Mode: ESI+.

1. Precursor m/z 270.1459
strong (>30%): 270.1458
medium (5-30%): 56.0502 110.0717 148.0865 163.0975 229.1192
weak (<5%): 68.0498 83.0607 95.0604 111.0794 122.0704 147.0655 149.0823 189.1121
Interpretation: Ion formula probably C13H16N7+. A better scan would help confirm this. It comes off at 11.8 min.

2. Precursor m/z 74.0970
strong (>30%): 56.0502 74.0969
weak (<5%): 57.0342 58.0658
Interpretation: Ion formula probably C4H12N+. It comes off at 11.8 min.

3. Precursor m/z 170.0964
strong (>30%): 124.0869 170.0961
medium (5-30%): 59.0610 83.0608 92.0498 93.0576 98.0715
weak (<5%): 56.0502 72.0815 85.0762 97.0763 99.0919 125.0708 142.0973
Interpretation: Precursor loses C6H6 to 92.0498. Composition C12H12N+; not identified further. It comes off at 11.8 min.

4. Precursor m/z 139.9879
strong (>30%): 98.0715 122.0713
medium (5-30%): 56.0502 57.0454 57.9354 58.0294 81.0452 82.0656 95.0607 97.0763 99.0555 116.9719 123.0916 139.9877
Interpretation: Unknown. It comes off at 11.8 min.

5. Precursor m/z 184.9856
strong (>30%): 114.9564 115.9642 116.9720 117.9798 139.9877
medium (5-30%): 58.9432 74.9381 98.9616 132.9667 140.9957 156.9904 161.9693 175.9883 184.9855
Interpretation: Likely inorganic or metal-containing ion. It comes off at 11.9 min.

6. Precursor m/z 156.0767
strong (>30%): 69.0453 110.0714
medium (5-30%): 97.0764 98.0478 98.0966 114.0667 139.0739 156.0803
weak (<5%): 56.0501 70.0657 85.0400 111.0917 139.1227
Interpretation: Precursor loses CH2O2 to 110.0714. Main product ions: 114.0667 C4H8N3O+, 110.0714 C5H8N3+, 97.0764 C5H9N2+, 69.0453 C3H5N2+. Likely formula C6H9N3O2 ([M+H]+, ion C6H10N3O2+). It comes off at 11.9 min.
Candidates for C6H9N3O2 [M+H]+, with the chance of each: 0.13 histidine, NC(Cc1c[nH]cn1)C(=O)O; 0.07 3-(1-Pyrazolyl)-alanine, NC(Cn1cccn1)C(=O)O; 0.07 2-(pyrazol-1-ylamino)propanoic acid, CC(Nn1cccn1)C(=O)O; 0.73 not listed

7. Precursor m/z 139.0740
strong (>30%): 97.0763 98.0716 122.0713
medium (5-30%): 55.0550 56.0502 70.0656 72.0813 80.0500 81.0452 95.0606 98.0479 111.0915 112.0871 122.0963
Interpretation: Fragments with one fitting formula: 97.0763 C5H9N2+, 81.0452 C4H5N2+, 80.0500 C5H6N+, 72.0813 C4H10N+, 70.0656 C4H8N+. Commonly read as 70.0656 (proline immonium), though other structures fit. It comes off at 11.9 min.

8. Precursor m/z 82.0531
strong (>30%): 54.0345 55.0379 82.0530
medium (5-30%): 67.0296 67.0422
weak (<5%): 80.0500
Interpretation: Fragments with one fitting formula: 67.0296 C3H3N2+, 54.0345 C3H4N+. It comes off at 11.9 min.

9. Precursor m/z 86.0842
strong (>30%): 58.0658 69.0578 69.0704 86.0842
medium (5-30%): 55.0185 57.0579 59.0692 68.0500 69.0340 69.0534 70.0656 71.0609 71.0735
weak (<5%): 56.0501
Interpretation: Precursor loses NH3 to 69.0578. Fragments with one fitting formula: 71.0609 C3H7N2+, 70.0656 C4H8N+, 58.0658 C3H8N+. It comes off at 11.9 min.

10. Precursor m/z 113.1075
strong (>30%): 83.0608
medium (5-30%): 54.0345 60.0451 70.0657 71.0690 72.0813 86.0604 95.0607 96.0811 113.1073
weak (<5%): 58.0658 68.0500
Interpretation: Precursor loses NH3 to 96.0811, C3H9N to 54.0345. Likely formula C6H12N2 ([M+H]+, ion C6H13N2+). It comes off at 12.0 min.

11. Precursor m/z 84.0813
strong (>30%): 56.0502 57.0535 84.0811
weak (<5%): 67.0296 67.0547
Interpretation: Precursor loses C2H4 to 56.0502. Main product ions: 67.0547 C5H7+, 56.0502 C3H6N+. Composition C5H10N+; not identified further. Possibly formed in the source. It comes off at 12.0 min.

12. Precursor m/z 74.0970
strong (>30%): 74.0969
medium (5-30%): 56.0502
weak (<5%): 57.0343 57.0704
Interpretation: Ion formula probably C4H12N+. Possibly formed in the source. It comes off at 12.0 min.

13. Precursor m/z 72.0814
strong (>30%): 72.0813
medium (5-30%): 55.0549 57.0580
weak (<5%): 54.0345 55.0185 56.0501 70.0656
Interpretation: Precursor loses NH3 to 55.0549. Main product ions: 56.0501 C3H6N+, 55.0549 C4H7+. Likely formula C4H9N ([M+H]+, ion C4H10N+). It comes off at 12.0 min.
Candidates, with the chance of each: 0.42 Pyrrolidine, C1CCNC1 as [M+H]+; 0.05 1-amino-2-methylpropan-2-ol, CC(C)(O)CN as [M+H-H2O]+; 0.53 not listed

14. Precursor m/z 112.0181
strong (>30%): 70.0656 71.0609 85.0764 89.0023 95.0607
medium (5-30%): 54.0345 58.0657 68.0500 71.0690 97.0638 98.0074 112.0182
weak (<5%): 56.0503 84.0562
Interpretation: No confident match or formula. It comes off at 12.0 min.

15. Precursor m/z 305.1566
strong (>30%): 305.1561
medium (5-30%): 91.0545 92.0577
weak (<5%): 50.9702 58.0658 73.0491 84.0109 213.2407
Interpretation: Fragments with one fitting formula: 91.0545 C7H7+, 58.0658 C3H8N+. Commonly read as 91.0545 (benzyl or tropylium), though other structures fit. It comes off at 12.0 min.

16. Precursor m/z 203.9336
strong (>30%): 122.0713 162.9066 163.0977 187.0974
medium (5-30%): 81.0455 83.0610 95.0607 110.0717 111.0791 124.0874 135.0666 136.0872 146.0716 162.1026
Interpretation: Likely inorganic or metal-containing ion. A better scan would help confirm this. It comes off at 12.0 min.

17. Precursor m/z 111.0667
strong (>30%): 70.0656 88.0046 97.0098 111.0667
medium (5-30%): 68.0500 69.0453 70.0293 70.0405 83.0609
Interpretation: Ion formula probably C4H7N4+. Possibly formed in the source. It comes off at 12.0 min.

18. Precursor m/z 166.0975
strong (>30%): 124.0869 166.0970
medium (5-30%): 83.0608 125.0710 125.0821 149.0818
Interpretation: Precursor loses C2H2O to 124.0869. Peaks explained: 125.0710 C6H9N2O+, 124.0869 C6H10N3+, 83.0608 C4H7N2+. Likely formula C8H11N3O ([M+H]+, ion C8H12N3O+). It comes off at 12.1 min.
Candidates for C8H11N3O [M+H]+, with the chance of each: 0.09 N-(2,5-dimethylpyrimidin-4-yl)acetamide, CC(=O)Nc1nc(C)ncc1C (in silico); 0.04 CC(=O)Nc1cnc(C)nc1C (in silico); 0.04 CC(=O)Nc1nc(C)cnc1C (in silico); 0.83 not listed

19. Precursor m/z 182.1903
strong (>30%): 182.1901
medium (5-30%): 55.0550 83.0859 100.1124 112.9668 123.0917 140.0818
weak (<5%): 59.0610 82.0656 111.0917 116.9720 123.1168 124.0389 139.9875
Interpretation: Precursor loses C3H9N to 123.1168. Composition C12H24N+; not identified further. It comes off at 12.1 min.

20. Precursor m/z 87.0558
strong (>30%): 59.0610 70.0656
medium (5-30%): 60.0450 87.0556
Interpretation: Precursor loses HCN to 60.0450, CO to 59.0610. Composition C3H7N2O+; not identified further. A better scan would help confirm this. It comes off at 12.1 min.

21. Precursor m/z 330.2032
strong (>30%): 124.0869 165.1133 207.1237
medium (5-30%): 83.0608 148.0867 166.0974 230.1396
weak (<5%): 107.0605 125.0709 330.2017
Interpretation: Ion formula probably C16H24N7O+. This ion alone may not settle the call. It comes off at 12.1 min.

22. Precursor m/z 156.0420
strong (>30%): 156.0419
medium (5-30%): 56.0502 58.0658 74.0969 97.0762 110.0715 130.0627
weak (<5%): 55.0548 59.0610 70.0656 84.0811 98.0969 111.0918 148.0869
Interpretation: Main product ions: 58.0658 C3H8N+, 56.0502 C3H6N+. Ion formula probably C5H11KNO2+. It comes off at 12.1 min.

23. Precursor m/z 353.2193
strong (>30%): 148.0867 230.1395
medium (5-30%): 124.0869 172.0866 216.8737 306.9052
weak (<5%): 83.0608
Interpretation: Ion formula probably C18H25N8+. This ion alone may not settle the call. It comes off at 12.1 min.

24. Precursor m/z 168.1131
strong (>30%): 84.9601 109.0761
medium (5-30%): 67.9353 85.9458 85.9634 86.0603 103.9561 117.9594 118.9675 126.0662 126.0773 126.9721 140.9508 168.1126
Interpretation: Ion formula probably C8H14N3O+. Some main peaks are unassigned, so the spectrum may be mixed. It comes off at 12.1 min.

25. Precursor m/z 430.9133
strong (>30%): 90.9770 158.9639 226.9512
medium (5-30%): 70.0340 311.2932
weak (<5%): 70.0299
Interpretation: Likely inorganic or metal-containing ion. It comes off at 12.1 min.

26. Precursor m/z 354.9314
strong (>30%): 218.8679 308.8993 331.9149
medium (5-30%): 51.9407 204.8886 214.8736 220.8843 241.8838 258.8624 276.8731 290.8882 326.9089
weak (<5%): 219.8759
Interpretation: Likely inorganic or metal-containing ion. It comes off at 12.1 min.

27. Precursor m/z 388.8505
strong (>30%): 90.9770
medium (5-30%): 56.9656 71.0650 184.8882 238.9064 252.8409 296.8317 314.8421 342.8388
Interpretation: Likely inorganic or metal-containing ion. It comes off at 12.1 min.

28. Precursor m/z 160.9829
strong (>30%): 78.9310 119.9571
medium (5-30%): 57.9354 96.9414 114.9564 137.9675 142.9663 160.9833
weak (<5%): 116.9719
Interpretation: Likely inorganic or metal-containing ion. It comes off at 12.1 min.

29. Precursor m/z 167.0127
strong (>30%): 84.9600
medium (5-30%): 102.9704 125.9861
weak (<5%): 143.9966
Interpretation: Likely calcium adduct ion: CaC5H7N2O2+. It comes off at 12.1 min.

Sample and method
MS platform: Q Exactive Plus
Material: backyard soil
State: OK
Extract: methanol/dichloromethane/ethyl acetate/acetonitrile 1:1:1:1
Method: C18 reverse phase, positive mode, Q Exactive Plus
Setting: city: Harrah
Title: Universtiy of Oklahoma USA soils 2019
